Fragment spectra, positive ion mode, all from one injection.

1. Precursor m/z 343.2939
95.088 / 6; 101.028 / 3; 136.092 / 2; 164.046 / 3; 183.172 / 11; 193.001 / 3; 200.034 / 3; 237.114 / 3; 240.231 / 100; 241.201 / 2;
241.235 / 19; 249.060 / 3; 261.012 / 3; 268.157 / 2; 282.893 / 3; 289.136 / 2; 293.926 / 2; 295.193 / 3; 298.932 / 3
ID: Best ion formula, uncertain: C19H39N2O3+. Likely class: Carboxylic acids and derivatives. A better scan would help confirm this. (p = 0.81). Observed at 4.8 min.
Assigned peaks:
240.231 C15H30NO+

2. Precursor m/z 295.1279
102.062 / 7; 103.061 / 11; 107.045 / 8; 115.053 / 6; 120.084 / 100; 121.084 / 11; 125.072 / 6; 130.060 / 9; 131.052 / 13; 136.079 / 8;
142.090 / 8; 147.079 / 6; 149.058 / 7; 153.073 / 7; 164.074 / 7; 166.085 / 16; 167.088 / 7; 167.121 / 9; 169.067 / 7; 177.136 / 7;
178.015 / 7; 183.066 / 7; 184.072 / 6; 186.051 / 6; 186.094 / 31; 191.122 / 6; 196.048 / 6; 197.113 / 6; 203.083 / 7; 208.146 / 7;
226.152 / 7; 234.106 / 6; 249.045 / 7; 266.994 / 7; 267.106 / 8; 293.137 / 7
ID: Best ion formula, uncertain: C14H19N2O5+. Some main peaks are unassigned, so the spectrum may be mixed. Observed at 1.4 min.

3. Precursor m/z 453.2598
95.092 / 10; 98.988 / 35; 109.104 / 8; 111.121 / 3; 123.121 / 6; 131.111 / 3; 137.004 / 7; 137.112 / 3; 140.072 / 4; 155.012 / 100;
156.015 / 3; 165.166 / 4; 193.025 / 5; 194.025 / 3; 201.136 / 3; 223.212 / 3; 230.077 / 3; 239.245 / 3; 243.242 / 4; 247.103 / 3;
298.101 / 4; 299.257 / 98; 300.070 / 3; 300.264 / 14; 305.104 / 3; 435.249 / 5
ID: Best ion formula, uncertain: C21H42O8P+. This ion alone may not settle the call. (p = 0.57). Observed at 5.7 min.
Assigned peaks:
299.257 C18H35O3+
435.249 C21H40O7P+ (H2O lost)

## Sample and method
Organism or sample type: Bacillus subtilis
Acquired on: maXis
Sample: strain: EA-CB0015; genotype: morphotype S
Study: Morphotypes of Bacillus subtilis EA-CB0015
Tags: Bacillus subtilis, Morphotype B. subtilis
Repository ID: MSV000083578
